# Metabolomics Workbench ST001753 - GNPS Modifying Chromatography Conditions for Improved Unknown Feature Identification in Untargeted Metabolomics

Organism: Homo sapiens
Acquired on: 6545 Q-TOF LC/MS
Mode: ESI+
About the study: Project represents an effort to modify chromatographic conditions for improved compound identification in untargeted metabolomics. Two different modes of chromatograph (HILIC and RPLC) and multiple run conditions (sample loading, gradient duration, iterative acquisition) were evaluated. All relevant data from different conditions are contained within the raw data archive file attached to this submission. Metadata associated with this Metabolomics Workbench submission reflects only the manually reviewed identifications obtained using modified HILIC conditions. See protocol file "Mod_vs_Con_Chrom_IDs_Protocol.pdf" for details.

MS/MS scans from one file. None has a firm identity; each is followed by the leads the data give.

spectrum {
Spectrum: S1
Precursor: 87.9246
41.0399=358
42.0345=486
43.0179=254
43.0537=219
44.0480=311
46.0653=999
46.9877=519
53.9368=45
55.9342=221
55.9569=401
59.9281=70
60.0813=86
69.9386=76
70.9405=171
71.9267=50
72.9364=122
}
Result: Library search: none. No confident formula.

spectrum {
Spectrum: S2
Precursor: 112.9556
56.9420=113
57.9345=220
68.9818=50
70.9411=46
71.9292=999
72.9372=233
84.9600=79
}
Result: Reads as inorganic or metal-containing ion.

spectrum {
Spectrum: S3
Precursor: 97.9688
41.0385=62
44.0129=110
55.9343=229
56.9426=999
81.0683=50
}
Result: Reads as inorganic or metal-containing ion.

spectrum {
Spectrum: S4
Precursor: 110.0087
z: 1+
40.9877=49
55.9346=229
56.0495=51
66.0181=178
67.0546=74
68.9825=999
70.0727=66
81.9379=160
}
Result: Reads as inorganic or metal-containing ion.

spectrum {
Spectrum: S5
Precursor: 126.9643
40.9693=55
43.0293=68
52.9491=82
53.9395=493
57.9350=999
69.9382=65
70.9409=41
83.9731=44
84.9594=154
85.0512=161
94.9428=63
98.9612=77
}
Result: Reads as inorganic or metal-containing ion.

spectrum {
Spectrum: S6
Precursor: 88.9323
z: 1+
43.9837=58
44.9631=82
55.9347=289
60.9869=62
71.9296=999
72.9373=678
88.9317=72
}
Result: Reads as inorganic or metal-containing ion.

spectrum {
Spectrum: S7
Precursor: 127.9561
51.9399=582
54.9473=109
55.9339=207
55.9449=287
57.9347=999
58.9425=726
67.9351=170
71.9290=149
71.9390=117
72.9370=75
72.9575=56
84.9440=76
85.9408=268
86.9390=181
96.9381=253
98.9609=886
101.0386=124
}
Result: Reads as inorganic or metal-containing ion.

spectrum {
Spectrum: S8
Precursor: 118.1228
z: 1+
44.0501=441 "C2H6N+"
45.0342=221 "C2H5O+"
58.0653=760 "C3H8N+"
59.0733=999
72.0812=281 "C4H10N+"
72.9361=57
74.0964=135 "C4H12N+"
100.1120=213 "C6H14N+"
118.1226=79 "C6H16NO+ precursor"
}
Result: Likely N,N-Diethylethanolamine, CCN(CC)CCO (C6H15NO, [M+H]+).
Ranked candidates for C6H15NO [M+H]+: N,N-Diethylethanolamine, CCN(CC)CCO 0.80; none of these 0.20

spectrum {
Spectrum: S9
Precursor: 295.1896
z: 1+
57.0701=565 "C4H9+"
71.0512=70
71.0834=65
73.0275=166 "C3H5O2+"
81.0702=115 "C6H9+"
83.0506=70
83.0910=185
85.0282=999 "C4H5O2+"
90.9752=117
93.0711=73
101.0229=368 "C4H5O3+"
133.1007=70 "C10H13+"
135.1160=122 "C10H15+"
137.0608=72
137.1301=66
139.1114=106 "C9H15O+"
145.1006=64 "C11H13+"
161.0935=81
165.0553=108 "C9H9O3+"
172.8607=115
175.1107=342 "C12H15O+"
179.1005=89
193.1214=227 "C12H17O2+"
203.1082=174
221.1170=559 "C13H17O3+"
231.0388=94
252.0827=68
254.8979=60
}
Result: C17H27O4+; most likely C17H26O4 as [M+H]+. No structure assigned.

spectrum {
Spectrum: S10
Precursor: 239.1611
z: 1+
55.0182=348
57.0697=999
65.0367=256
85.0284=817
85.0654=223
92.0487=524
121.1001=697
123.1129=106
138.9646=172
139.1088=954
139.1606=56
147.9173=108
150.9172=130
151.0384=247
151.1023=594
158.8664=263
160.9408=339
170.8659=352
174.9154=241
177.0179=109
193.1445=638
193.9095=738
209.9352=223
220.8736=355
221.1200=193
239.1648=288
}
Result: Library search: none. No confident formula. By mass alone: 85.0654 C5H9O+, 57.0697 C4H9+.

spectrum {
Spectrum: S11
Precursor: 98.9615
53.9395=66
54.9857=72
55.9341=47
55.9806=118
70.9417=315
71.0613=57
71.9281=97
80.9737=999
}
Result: Reads as inorganic or metal-containing ion.

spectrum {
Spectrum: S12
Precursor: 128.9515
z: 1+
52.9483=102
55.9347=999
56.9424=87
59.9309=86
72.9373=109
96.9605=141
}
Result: Reads as inorganic or metal-containing ion.

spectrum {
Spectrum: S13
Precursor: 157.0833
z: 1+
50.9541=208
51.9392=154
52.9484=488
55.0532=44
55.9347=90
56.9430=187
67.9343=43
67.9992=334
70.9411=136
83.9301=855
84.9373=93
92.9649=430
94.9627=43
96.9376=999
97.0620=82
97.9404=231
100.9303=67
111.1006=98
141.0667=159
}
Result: Reads as inorganic or metal-containing ion.

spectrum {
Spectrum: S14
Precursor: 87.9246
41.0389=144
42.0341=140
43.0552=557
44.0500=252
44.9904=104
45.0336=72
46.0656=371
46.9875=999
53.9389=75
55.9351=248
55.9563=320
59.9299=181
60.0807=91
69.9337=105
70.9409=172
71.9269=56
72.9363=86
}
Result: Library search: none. No confident formula. Mass differences fit CO to 59.9299.

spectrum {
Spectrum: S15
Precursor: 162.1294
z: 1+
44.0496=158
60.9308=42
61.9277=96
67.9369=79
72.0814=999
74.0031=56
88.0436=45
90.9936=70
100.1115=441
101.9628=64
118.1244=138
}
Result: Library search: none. No confident formula. By mass alone: 100.1115 C6H14N+, 44.0496 C2H6N+.

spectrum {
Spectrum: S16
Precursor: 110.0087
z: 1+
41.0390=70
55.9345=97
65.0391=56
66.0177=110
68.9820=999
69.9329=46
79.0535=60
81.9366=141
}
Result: Reads as inorganic or metal-containing ion.

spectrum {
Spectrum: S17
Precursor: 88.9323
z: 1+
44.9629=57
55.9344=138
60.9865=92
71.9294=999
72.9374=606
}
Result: Reads as inorganic or metal-containing ion.

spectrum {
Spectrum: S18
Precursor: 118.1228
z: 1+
44.0502=298 "C2H6N+"
45.0338=114 "C2H5O+"
55.9347=43
58.0655=671 "C3H8N+"
59.0733=999
72.0811=372 "C4H10N+"
72.9371=68
74.0965=120 "C4H12N+"
100.1119=235 "C6H14N+"
118.1217=111 "C6H16NO+ precursor"
}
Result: Likely N,N-Diethylethanolamine, CCN(CC)CCO (C6H15NO, [M+H]+).
Ranked candidates for C6H15NO [M+H]+: N,N-Diethylethanolamine, CCN(CC)CCO 0.80; none of these 0.20

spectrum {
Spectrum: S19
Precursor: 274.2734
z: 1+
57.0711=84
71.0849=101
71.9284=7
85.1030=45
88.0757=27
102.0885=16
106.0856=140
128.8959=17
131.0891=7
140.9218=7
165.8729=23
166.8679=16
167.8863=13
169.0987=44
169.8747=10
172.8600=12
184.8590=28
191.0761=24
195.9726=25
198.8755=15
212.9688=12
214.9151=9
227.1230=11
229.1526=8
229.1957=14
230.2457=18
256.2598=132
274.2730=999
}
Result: Tentatively Lauryldiethanolamine, CCCCCCCCCCCCN(CCO)CCO or a related isomer (C16H35NO2, [M+H]+).
